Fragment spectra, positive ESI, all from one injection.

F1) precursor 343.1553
**MAIN PEAKS** 163.0762 [C10H11O2+] 105.0336 [C7H5O+]
**OTHER PEAKS** 341.3543 164.0791 106.0378
-> [M+H]+ of C20H22O5; probably Di(propylene glycol) dibenzoate, CC(COCC(C)OC(=O)c1ccccc1)OC(=O)c1ccccc1 or a near isomer. Likely class: Benzene and substituted derivatives. Estimated probability 0.84. Observed at 364 s.
Ranked candidates for C20H22O5 [M+H]+: 0.33 Di(propylene glycol) dibenzoate, CC(COCC(C)OC(=O)c1ccccc1)OC(=O)c1ccccc1; 0.11 2-(2-benzoyloxypropoxy)propyl benzoate, CC(COC(=O)c1ccccc1)OCC(C)OC(=O)c1ccccc1; 0.10 3-(3-benzoyloxypropoxy)propyl benzoate, O=C(OCCCOCCCOC(=O)c1ccccc1)c1ccccc1; 0.09 2-(1-benzoyloxypropan-2-yloxy)propyl benzoate, CC(COC(=O)c1ccccc1)OC(C)COC(=O)c1ccccc1; 0.37 not listed

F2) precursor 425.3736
**MAIN PEAKS** 322.3102 [C21H40NO+]
**OTHER PEAKS** 425.3741 [C25H49N2O3+ precursor] 324.3145 323.3149
-> Tentatively CCCCCCCCC=CCCCCCCCC(=O)NCCC[N+](C)(C)CC(=O)[O-] or a related isomer (C25H48N2O3, [M+H]+). Estimated probability 0.69. Observed at 365 s.
Ranked candidates for C25H48N2O3 [M+H]+: 0.69 CCCCCCCCC=CCCCCCCCC(=O)NCCC[N+](C)(C)CC(=O)[O-]; 0.31 not listed

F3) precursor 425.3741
**MAIN PEAKS** 323.3134 322.3105 [C21H40NO+]
**OTHER PEAKS** 425.3728 [C25H49N2O3+ precursor] 366.1381 323.3600 322.3768 308.2899 265.2761 109.0711
-> Tentatively CCCCCCCCC=CCCCCCCCC(=O)NCCC[N+](C)(C)CC(=O)[O-] or a related isomer (C25H48N2O3, [M+H]+). A better scan would help confirm this. Estimated probability 0.63. Observed at 366 s.
Ranked candidates for C25H48N2O3 [M+H]+: 0.63 CCCCCCCCC=CCCCCCCCC(=O)NCCC[N+](C)(C)CC(=O)[O-]; 0.37 not listed

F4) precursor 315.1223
**MAIN PEAKS** 149.0604 [C9H9O2+] 105.0335 [C7H5O+]
**OTHER PEAKS** 313.3182 313.2357 313.2021 299.1930 298.2634 297.2360 297.2017 279.2403 273.1573 268.2571 256.2452 255.2307 209.0645 182.1175 181.1582 175.1057 172.0984 168.0768 163.0805 157.0489 [C7H9O4+] 151.0625 150.8866 150.0619 146.0945 134.0934 123.1221 113.0583 [C6H9O2+] 110.1202 107.0848 [C8H11+] 106.0843 106.0371 91.0528 [C7H7+] 88.0774 79.0520
-> C18H19O5+; most likely C18H18O5 as [M+H]+. No structure assigned. Estimated probability 0.81. Observed at 367 s.
Ranked candidates for C18H18O5 [M+H]+: 0.40 Diethylene glycol dibenzoate, O=C(OCCOCCOC(=O)c1ccccc1)c1ccccc1; 0.60 not listed

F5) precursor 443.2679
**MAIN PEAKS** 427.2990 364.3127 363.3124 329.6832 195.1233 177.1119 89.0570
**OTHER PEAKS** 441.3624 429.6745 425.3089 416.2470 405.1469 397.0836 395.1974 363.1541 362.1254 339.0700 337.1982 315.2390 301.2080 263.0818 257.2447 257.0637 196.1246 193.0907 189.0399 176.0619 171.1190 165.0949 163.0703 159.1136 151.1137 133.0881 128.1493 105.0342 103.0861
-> Composition C20H43O8S+; not identified further. A better scan would help confirm this. Some main peaks are unassigned, so the spectrum may be mixed. Observed at 370 s.

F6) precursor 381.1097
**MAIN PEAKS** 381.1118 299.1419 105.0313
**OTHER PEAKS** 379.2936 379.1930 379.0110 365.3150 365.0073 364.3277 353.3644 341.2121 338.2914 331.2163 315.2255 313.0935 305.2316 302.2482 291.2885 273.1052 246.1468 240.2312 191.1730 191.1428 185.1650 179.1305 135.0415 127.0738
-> Tentative composition C20H22KO5+. This ion alone may not settle the call. Observed at 375 s.

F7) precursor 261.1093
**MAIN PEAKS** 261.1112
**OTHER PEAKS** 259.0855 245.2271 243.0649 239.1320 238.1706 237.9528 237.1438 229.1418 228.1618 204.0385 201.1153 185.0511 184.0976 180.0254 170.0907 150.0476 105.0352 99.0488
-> Composition C13H18NaO4+; not identified further. This ion alone may not settle the call. Observed at 384 s.

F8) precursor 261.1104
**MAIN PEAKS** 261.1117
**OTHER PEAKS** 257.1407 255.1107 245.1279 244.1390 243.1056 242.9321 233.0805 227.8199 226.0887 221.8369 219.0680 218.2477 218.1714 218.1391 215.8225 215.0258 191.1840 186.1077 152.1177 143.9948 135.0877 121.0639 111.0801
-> Tentative composition C13H18NaO4+. This ion alone may not settle the call. Observed at 387 s.

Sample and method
Organism: Homo sapiens
Instrument: maXis (Bruker Daltonics maXis series)
Preparation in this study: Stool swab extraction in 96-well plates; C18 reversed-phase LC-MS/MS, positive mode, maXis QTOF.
Material: human stool
Project: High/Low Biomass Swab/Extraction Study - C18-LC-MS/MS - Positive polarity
